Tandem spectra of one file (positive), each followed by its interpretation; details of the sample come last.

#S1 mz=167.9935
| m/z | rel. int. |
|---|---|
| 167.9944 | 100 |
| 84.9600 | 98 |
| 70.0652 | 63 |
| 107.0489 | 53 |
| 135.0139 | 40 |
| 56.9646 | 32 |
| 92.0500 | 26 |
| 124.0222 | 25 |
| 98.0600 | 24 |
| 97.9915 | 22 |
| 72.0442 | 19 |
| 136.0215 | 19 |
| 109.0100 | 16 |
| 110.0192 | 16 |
Ion formula C7H6NS2+; adduct and structure open. Some main peaks are unassigned, so the spectrum may be mixed. Elutes at 21.9 min.

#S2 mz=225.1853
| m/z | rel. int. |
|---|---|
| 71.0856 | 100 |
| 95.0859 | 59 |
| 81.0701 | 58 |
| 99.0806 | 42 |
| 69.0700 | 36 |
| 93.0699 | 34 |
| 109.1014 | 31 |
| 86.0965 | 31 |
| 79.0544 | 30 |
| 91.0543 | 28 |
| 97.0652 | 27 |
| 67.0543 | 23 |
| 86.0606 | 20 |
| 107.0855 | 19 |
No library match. Formula: undetermined. Fragments with one fitting formula: 109.1014 C8H13+, 107.0855 C8H11+, 99.0806 C6H11O+, 97.0652 C6H9O+, 95.0859 C7H11+, 93.0699 C7H9+, 81.0701 C6H9+, 79.0544 C6H7+, 71.0856 C5H11+, 69.0700 C5H9+, 67.0543 C5H7+. Elutes at 21.0 min.

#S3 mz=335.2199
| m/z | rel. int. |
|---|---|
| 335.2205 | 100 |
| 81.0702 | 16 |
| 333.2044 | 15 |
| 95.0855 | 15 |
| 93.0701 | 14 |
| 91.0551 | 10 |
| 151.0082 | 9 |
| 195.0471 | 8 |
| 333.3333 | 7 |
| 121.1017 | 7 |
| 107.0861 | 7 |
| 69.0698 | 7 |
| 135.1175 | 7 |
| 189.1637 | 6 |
Tentative composition C18H32NaO4+. The call may need more than this one scan. Confidence 0.75. Elutes at 22.4 min.
Chance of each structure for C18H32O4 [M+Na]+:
0.05 9-hydroxy-9-[(1E,3Z)-nona-1,3-dienoxy]nonanoic acid, CCCCCC=CC=COC(O)CCCCCCCC(=O)O
0.95 something else
Fragment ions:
335.2205 C18H32NaO4+ (precursor)
189.1637 C14H21+
135.1175 C10H15+
121.1017 C9H13+
107.0861 C8H11+
95.0855 C7H11+
93.0701 C7H9+
91.0551 C7H7+
81.0702 C6H9+
69.0698 C5H9+

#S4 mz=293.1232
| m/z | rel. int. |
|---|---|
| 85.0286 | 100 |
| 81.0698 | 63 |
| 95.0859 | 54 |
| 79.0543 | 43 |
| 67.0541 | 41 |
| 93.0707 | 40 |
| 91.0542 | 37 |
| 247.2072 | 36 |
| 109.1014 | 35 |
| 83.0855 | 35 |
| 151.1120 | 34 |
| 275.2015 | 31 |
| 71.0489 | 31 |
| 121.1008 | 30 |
Tentative composition C12H21O8+. The call may need more than this one scan. Confidence 0.65. Elutes at 22.3 min.
Chance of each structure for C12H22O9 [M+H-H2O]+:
0.14 alpha-Rha-(1->2)-Rha, CC1OC(OC2C(O)OC(C)C(O)C2O)C(O)C(O)C1O
0.86 something else
Fragment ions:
151.1120 C10H15O+
121.1008 C9H13+
109.1014 C8H13+
95.0859 C7H11+
93.0707 C7H9+
91.0542 C7H7+
85.0286 C4H5O2+
83.0855 C6H11+
81.0698 C6H9+
79.0543 C6H7+
71.0489 C4H7O+
67.0541 C5H7+

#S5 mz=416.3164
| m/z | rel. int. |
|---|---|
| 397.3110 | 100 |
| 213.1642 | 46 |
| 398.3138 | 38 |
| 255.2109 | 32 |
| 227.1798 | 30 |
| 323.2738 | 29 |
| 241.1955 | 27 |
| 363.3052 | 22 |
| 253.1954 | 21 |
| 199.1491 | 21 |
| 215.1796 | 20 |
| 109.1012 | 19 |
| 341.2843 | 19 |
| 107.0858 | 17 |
Ion formula C26H42NO3+; adduct and structure open. Confidence 0.94. Elutes at 21.6 min.
Fragment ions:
341.2843 C24H37O+ loss of C2H5NO2
323.2738 C24H35+ loss of C2H7NO3
255.2109 C19H27+
253.1954 C19H25+
241.1955 C18H25+
227.1798 C17H23+
215.1796 C16H23+
213.1642 C16H21+
199.1491 C15H19+
109.1012 C8H13+
107.0858 C8H11+

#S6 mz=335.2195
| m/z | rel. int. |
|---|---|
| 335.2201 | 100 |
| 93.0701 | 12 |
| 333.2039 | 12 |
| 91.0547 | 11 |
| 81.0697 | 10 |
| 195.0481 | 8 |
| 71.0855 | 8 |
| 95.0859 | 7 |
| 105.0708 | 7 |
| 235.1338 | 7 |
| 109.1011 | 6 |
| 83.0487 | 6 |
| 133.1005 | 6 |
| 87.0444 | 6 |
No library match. Formula: undetermined. Fragments with one fitting formula: 109.1011 C8H13+, 105.0708 C8H9+, 95.0859 C7H11+, 93.0701 C7H9+, 91.0547 C7H7+, 87.0444 C4H7O2+, 81.0697 C6H9+, 71.0855 C5H11+. Elutes at 22.4 min.

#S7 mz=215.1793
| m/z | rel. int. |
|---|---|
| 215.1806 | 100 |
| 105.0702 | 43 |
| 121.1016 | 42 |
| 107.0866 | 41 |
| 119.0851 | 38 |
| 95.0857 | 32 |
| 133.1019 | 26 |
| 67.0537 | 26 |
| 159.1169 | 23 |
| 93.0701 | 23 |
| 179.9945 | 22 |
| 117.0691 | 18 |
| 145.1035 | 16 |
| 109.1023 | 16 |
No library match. Formula: undetermined. Neutral losses: C4H8 to 159.1169. Fragments with one fitting formula: 159.1169 C12H15+, 133.1019 C10H13+, 121.1016 C9H13+, 119.0851 C9H11+, 105.0702 C8H9+, 95.0857 C7H11+, 93.0701 C7H9+, 67.0537 C5H7+. Elutes at 21.3 min.

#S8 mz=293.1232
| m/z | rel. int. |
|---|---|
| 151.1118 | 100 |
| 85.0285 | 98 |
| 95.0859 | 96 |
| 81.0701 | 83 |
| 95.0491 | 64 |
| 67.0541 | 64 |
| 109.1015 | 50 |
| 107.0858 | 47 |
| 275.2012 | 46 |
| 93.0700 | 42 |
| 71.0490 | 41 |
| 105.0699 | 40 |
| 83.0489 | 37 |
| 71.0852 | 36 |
Tentative composition C12H21O8+. The call may need more than this one scan. Confidence 0.61. Elutes at 22.2 min.
Chance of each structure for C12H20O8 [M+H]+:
0.08 1,4,7,10,13,16-hexaoxacyclooctadecane-2,11-dione, O=C1COCCOCCOC(=O)COCCOCCO1
0.08 1,4,7,10,13,16-hexaoxacyclooctadecane-2,6-dione, O=C1COCC(=O)OCCOCCOCCOCCO1
0.03 1,4,7,10,13,16-hexaoxacyclooctadecane-2,9-dione, O=C1COCCOCC(=O)OCCOCCOCCO1
0.81 something else
Fragment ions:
151.1118 C10H15O+
109.1015 C8H13+
107.0858 C8H11+
105.0699 C8H9+
95.0859 C7H11+
95.0491 C6H7O+
93.0700 C7H9+
85.0285 C4H5O2+
83.0489 C5H7O+
81.0701 C6H9+
71.0852 C5H11+
71.0490 C4H7O+
67.0541 C5H7+

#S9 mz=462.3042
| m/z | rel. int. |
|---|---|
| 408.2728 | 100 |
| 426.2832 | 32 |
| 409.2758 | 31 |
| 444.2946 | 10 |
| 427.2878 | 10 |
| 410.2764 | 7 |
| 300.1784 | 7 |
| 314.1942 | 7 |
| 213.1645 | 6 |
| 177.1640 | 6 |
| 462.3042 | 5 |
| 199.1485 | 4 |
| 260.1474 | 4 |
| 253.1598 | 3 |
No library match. Formula: undetermined. Neutral losses: H2O to 444.2946, 2 H2O to 426.2832, 3 H2O to 408.2728. Elutes at 22.1 min.

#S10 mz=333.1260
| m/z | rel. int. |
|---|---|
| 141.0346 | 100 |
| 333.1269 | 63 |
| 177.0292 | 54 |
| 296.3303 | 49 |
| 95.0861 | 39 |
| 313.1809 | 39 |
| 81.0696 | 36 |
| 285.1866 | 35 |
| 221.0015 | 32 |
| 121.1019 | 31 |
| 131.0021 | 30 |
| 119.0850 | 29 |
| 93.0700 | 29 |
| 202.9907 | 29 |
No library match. Formula: undetermined. Fragments with one fitting formula: 121.1019 C9H13+, 95.0861 C7H11+, 93.0700 C7H9+, 81.0696 C6H9+. Elutes at 22.0 min.

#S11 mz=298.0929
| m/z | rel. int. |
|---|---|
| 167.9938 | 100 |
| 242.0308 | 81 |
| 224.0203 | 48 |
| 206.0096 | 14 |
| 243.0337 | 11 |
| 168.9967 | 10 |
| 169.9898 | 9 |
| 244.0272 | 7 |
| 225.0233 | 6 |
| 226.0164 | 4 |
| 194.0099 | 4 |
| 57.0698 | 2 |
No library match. Tentative formulas, best first: C14H20NO2S2+ (score 0.25, explains 56%). Neutral losses: C4H8 to 242.0308. Elutes at 21.4 min.

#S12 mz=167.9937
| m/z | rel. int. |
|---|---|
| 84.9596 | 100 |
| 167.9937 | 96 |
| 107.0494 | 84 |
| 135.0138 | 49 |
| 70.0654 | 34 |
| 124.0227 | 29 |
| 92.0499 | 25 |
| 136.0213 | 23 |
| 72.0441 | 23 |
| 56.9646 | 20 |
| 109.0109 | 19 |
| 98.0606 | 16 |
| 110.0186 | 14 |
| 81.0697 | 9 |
Ion formula C7H6NS2+; adduct and structure open. Some main peaks are unassigned, so the spectrum may be mixed. Elutes at 21.9 min.

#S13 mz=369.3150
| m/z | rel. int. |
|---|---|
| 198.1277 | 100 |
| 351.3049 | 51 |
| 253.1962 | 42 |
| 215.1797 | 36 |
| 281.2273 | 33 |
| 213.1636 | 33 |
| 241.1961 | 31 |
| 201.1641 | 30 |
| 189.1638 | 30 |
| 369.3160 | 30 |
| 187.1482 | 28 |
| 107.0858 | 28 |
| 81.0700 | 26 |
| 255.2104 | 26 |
Ion formula C26H41O+; adduct and structure open. Confidence 0.99. Elutes at 21.5 min.
Fragment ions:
369.3160 C26H41O+ (precursor)
351.3049 C26H39+ loss of H2O
281.2273 C21H29+ loss of C5H12O
255.2104 C19H27+
253.1962 C19H25+
241.1961 C18H25+
215.1797 C16H23+
213.1636 C16H21+
201.1641 C15H21+
189.1638 C14H21+
187.1482 C14H19+
107.0858 C8H11+
81.0700 C6H9+

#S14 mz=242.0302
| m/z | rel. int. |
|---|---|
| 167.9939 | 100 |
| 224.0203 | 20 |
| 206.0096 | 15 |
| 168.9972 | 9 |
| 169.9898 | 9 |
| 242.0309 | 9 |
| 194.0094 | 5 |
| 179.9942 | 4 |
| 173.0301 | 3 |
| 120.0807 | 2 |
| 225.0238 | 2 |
[M+H]+ of C10H11NO2S2; best candidate, uncertain: 3-(1,3-benzothiazol-2-ylsulfanyl)propane-1,2-diol, OCC(O)CSc1nc2ccccc2s1. Likely class: Benzothiazoles. Confidence 0.68. Elutes at 21.4 min.
Chance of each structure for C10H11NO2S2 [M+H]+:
0.68 3-(1,3-benzothiazol-2-ylsulfanyl)propane-1,2-diol, OCC(O)CSc1nc2ccccc2s1
0.32 something else
Fragment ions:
242.0309 C10H12NO2S2+ (precursor)
224.0203 C10H10NOS2+ loss of H2O
206.0096 C10H8NS2+ loss of 2 H2O
194.0094 C9H8NS2+ loss of CH4O2
179.9942 C8H6NS2+ loss of C2H6O2
167.9939 C7H6NS2+ loss of C3H6O2

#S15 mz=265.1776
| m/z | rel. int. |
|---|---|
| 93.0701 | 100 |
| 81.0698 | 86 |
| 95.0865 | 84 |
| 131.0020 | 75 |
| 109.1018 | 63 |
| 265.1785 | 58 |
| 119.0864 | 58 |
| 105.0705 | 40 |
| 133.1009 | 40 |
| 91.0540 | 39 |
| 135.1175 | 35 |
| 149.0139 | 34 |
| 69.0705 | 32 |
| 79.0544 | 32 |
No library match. Formula: undetermined. Fragments with one fitting formula: 133.1009 C10H13+, 109.1018 C8H13+, 95.0865 C7H11+, 91.0540 C7H7+, 81.0698 C6H9+, 69.0705 C5H9+. Elutes at 21.0 min.

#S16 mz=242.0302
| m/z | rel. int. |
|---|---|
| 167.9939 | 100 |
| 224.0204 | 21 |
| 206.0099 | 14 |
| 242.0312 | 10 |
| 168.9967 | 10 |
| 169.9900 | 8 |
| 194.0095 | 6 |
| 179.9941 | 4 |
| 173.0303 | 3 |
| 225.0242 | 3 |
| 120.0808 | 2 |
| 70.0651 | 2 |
[M+H]+ of C10H11NO2S2; best candidate, uncertain: 3-(1,3-benzothiazol-2-ylsulfanyl)propane-1,2-diol, OCC(O)CSc1nc2ccccc2s1. Confidence 0.68. Elutes at 21.4 min.
Chance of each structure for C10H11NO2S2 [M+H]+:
0.68 3-(1,3-benzothiazol-2-ylsulfanyl)propane-1,2-diol, OCC(O)CSc1nc2ccccc2s1
0.32 something else
Fragment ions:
242.0312 C10H12NO2S2+ (precursor)
224.0204 C10H10NOS2+ loss of H2O
206.0099 C10H8NS2+ loss of 2 H2O
194.0095 C9H8NS2+ loss of CH4O2
167.9939 C7H6NS2+ loss of C3H6O2

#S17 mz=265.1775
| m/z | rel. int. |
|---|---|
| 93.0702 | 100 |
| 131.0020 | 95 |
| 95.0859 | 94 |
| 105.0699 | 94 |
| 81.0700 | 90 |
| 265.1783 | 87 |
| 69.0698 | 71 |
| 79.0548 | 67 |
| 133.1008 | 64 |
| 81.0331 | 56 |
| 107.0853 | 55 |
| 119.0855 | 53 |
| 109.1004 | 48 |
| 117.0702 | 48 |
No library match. Formula: undetermined. Fragments with one fitting formula: 133.1008 C10H13+, 95.0859 C7H11+, 81.0700 C6H9+, 69.0698 C5H9+. Elutes at 21.1 min.

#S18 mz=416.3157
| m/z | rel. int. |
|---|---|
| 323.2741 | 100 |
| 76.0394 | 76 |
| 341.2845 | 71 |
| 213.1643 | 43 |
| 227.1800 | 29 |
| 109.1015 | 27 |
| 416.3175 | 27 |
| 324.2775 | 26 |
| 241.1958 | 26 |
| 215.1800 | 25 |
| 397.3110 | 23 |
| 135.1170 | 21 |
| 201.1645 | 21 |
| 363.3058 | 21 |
[M+H-H2O]+ of C26H43NO4, probably Glycolithocholic acid, CC(CCC(=O)NCC(=O)O)C1CCC2C3CCC4CC(O)CCC4(C)C3CCC12C. Likely class: Steroids and steroid derivatives. Confidence 0.80. Elutes at 21.7 min.
Chance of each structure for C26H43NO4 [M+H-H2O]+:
0.80 Glycolithocholic acid, CC(CCC(=O)NCC(=O)O)C1CCC2C3CCC4CC(O)CCC4(C)C3CCC12C
0.20 something else
Fragment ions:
416.3175 C26H42NO3+ (precursor)
341.2845 C24H37O+ loss of C2H5NO2
323.2741 C24H35+ loss of C2H7NO3
241.1958 C18H25+
227.1800 C17H23+
215.1800 C16H23+
213.1643 C16H21+
201.1645 C15H21+
135.1170 C10H15+
109.1015 C8H13+
76.0394 C2H6NO2+

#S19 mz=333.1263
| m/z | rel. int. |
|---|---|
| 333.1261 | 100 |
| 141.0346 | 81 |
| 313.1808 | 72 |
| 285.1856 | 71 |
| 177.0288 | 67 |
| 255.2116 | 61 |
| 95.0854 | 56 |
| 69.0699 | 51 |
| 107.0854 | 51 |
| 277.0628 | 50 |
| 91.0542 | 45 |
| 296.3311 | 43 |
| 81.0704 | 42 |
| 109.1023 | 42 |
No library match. Formula: undetermined. Fragments with one fitting formula: 107.0854 C8H11+, 95.0854 C7H11+, 91.0542 C7H7+, 81.0704 C6H9+, 69.0699 C5H9+. Elutes at 22.1 min.

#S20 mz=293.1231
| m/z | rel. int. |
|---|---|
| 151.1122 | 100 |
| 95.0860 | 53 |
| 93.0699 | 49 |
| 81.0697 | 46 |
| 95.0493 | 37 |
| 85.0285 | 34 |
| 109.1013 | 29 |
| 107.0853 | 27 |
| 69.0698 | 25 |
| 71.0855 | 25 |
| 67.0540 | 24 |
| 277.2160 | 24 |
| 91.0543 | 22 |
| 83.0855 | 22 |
Tentative composition C12H21O8+. The call may need more than this one scan. Confidence 0.62. Elutes at 22.2 min.
Chance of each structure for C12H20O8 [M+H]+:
0.11 CC1(C)COC(=O)C1OC1OC(CO)C(O)C(O)C1O
0.89 something else
Fragment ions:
151.1122 C10H15O+
109.1013 C8H13+
107.0853 C8H11+
95.0860 C7H11+
95.0493 C6H7O+
93.0699 C7H9+
91.0543 C7H7+
85.0285 C4H5O2+
83.0855 C6H11+
81.0697 C6H9+
71.0855 C5H11+
69.0698 C5H9+
67.0540 C5H7+

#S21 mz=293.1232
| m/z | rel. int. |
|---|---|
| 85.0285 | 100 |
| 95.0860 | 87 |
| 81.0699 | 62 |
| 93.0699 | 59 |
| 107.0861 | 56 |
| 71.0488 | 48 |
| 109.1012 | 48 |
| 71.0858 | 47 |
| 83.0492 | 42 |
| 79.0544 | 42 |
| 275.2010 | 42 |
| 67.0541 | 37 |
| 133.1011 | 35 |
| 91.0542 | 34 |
Tentative composition C12H21O8+. The call may need more than this one scan. Confidence 0.61. Elutes at 22.3 min.
Chance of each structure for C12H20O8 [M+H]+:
0.08 1,4,7,10,13,16-hexaoxacyclooctadecane-2,11-dione, O=C1COCCOCCOC(=O)COCCOCCO1
0.08 1,4,7,10,13,16-hexaoxacyclooctadecane-2,6-dione, O=C1COCC(=O)OCCOCCOCCOCCO1
0.03 1,4,7,10,13,16-hexaoxacyclooctadecane-2,9-dione, O=C1COCCOCC(=O)OCCOCCOCCO1
0.81 something else
Fragment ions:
133.1011 C10H13+
109.1012 C8H13+
107.0861 C8H11+
95.0860 C7H11+
93.0699 C7H9+
91.0542 C7H7+
85.0285 C4H5O2+
83.0492 C5H7O+
81.0699 C6H9+
79.0544 C6H7+
71.0858 C5H11+
71.0488 C4H7O+
67.0541 C5H7+

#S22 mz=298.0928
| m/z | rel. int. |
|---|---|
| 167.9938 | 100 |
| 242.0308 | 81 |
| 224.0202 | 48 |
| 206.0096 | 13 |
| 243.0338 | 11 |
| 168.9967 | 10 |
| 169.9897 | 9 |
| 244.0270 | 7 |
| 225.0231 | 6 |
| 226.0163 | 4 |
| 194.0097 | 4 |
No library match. Tentative formulas, best first: C13H16NO7+ (score 0.55, explains 54%). If C13H16NO7+: fragment formulas: 242.0308 C9H8NO7+, 224.0202 C9H6NO6+. Neutral losses: C4H8 to 242.0308. Elutes at 21.5 min.

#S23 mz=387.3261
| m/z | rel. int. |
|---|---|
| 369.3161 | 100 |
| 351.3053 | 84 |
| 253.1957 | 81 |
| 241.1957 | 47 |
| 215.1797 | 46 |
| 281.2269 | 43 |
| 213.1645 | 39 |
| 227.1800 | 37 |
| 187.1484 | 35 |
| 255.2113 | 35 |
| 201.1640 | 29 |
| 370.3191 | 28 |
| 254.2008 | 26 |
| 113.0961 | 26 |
Likely formula C26H46O4 ([M+H-2H2O]+, ion C26H43O2+). Likely class: Steroids and steroid derivatives. Confidence 0.86. Elutes at 21.6 min.
Chance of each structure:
0.15 CCC(O)CCC(C)C1CCC2C3C(O)CC4CC(O)CCC4(C)C3CC(O)C12C as [M+H-2H2O]+
0.15 CC(CCC(C)(C)O)C1CCC2C3C(O)CC4CC(O)CCC4(C)C3CC(O)C12C as [M+H-2H2O]+
0.07 C=C(C)CCC(C)C1CCC2C3C(O)CC4CC(O)CCC4(C)C3CC(O)C12C as [M+H-H2O]+
0.63 something else
Fragment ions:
369.3161 C26H41O+ loss of H2O
351.3053 C26H39+ loss of 2 H2O
255.2113 C19H27+
241.1957 C18H25+
227.1800 C17H23+
215.1797 C16H23+
213.1645 C16H21+
201.1640 C15H21+
187.1484 C14H19+
113.0961 C7H13O+

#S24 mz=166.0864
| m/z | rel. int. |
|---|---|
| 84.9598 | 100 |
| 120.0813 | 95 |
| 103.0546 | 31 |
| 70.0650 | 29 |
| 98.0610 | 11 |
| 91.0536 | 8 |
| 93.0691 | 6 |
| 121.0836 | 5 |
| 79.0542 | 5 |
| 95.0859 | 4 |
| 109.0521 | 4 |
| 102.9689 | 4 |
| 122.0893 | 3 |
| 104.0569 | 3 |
Ion formula C9H12NO2+; adduct and structure open. Possibly formed in the source. Confidence 1.00. Elutes at 22.4 min.
Fragment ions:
120.0813 C8H10N+ loss of CH2O2
103.0546 C8H7+ loss of CH5NO2
98.0610 C5H8NO+ loss of C4H4O
95.0859 C7H11+ loss of C2HNO2
93.0691 C7H9+ loss of C2H3NO2
91.0536 C7H7+ loss of C2H5NO2
79.0542 C6H7+ loss of C3H5NO2
70.0650 C4H8N+ loss of C5H4O2

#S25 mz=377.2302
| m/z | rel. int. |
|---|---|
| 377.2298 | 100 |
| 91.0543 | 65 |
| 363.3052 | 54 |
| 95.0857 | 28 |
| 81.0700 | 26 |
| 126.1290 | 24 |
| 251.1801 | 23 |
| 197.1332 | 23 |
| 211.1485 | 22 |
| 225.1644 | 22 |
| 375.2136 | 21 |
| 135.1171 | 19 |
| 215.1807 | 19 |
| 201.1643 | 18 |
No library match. Formula: undetermined. Fragments with one fitting formula: 135.1171 C10H15+, 95.0857 C7H11+, 91.0543 C7H7+, 81.0700 C6H9+. Elutes at 22.2 min.

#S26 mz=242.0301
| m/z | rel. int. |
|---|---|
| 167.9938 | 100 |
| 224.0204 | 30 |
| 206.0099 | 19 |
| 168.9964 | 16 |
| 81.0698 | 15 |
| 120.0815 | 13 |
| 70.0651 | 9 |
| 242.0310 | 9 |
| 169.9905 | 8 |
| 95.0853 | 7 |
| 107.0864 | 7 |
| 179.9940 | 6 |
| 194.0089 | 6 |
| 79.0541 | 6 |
Likely formula C10H11NO2S2 ([M+H]+, ion C10H12NO2S2+). This scan alone may not settle the call. Confidence 0.87. Elutes at 21.3 min.
Chance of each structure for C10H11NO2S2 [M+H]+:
0.26 3-(1,3-benzothiazol-2-ylsulfanyl)propane-1,2-diol, OCC(O)CSc1nc2ccccc2s1
0.74 something else
Fragment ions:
242.0310 C10H12NO2S2+ (precursor)
224.0204 C10H10NOS2+ loss of H2O
206.0099 C10H8NS2+ loss of 2 H2O
194.0089 C9H8NS2+ loss of CH4O2
179.9940 C8H6NS2+ loss of C2H6O2
167.9938 C7H6NS2+ loss of C3H6O2
120.0815 C8H10N+
107.0864 C8H11+
95.0853 C7H11+
81.0698 C6H9+
79.0541 C6H7+
70.0651 C4H8N+

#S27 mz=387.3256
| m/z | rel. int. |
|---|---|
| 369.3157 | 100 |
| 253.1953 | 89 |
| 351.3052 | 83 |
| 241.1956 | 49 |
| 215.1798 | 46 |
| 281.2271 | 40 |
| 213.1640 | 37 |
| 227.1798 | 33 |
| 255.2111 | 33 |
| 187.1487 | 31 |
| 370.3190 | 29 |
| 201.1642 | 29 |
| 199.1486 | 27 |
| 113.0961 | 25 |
Likely formula C26H46O4 ([M+H-2H2O]+, ion C26H43O2+). Likely class: Steroids and steroid derivatives. Confidence 0.86. Elutes at 21.5 min.
Chance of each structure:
0.15 CCC(O)CCC(C)C1CCC2C3C(O)CC4CC(O)CCC4(C)C3CC(O)C12C as [M+H-2H2O]+
0.15 CC(CCC(C)(C)O)C1CCC2C3C(O)CC4CC(O)CCC4(C)C3CC(O)C12C as [M+H-2H2O]+
0.07 C=C(C)CCC(C)C1CCC2C3C(O)CC4CC(O)CCC4(C)C3CC(O)C12C as [M+H-H2O]+
0.63 something else
Fragment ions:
369.3157 C26H41O+ loss of H2O
351.3052 C26H39+ loss of 2 H2O
255.2111 C19H27+
241.1956 C18H25+
227.1798 C17H23+
215.1798 C16H23+
213.1640 C16H21+
201.1642 C15H21+
199.1486 C15H19+
187.1487 C14H19+
113.0961 C7H13O+

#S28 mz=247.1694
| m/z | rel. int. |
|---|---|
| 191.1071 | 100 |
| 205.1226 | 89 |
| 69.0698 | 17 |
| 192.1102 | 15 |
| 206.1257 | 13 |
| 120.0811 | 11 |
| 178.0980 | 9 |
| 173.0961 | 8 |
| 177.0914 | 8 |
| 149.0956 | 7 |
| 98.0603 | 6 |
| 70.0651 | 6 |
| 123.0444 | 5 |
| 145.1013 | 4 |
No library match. Tentative formulas, best first: C16H23O2+ (score 0.34, explains 65%). Neutral losses: C3H6 to 205.1226, C4H8 to 191.1071. Fragments with one fitting formula: 123.0444 C7H7O2+, 70.0651 C4H8N+, 69.0698 C5H9+. Elutes at 22.4 min.

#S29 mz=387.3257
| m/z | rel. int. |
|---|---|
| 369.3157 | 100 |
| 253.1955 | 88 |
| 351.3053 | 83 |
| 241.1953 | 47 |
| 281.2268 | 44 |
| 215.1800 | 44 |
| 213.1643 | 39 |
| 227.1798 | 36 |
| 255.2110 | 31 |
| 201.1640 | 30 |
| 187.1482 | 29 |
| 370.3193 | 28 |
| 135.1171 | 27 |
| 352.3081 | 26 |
Likely formula C26H46O4 ([M+H-2H2O]+, ion C26H43O2+). Likely class: Steroids and steroid derivatives. Confidence 0.87. Elutes at 21.5 min.
Chance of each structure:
0.15 CCC(O)CCC(C)C1CCC2C3C(O)CC4CC(O)CCC4(C)C3CC(O)C12C as [M+H-2H2O]+
0.15 CC(CCC(C)(C)O)C1CCC2C3C(O)CC4CC(O)CCC4(C)C3CC(O)C12C as [M+H-2H2O]+
0.07 C=C(C)CCC(C)C1CCC2C3C(O)CC4CC(O)CCC4(C)C3CC(O)C12C as [M+H-H2O]+
0.63 something else
Fragment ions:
369.3157 C26H41O+ loss of H2O
351.3053 C26H39+ loss of 2 H2O
255.2110 C19H27+
241.1953 C18H25+
227.1798 C17H23+
215.1800 C16H23+
213.1643 C16H21+
201.1640 C15H21+
187.1482 C14H19+
135.1171 C10H15+

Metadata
Instrument: maXis
Preparation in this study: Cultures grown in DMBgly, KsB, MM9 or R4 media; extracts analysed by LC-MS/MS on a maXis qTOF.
Run type: medium control
Medium: KsB
Data set: Dataset Creation from GNPS Molcular Networking - Pseudomonas, streptomycetes, and Nocardia spp.
